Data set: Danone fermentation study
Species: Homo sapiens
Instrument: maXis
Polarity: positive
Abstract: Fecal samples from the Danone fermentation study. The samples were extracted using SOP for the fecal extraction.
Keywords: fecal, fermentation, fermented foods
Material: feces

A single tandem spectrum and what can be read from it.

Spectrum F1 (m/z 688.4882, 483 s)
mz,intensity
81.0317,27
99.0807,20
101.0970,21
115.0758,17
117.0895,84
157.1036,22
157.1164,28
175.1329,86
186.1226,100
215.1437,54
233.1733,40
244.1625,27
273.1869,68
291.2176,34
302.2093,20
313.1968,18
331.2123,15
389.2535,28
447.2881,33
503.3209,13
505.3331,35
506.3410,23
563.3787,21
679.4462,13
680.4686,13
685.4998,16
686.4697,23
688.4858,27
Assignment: By mass alone: 115.0758 C6H11O2+, 99.0807 C6H11O+. Formula: undetermined. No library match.
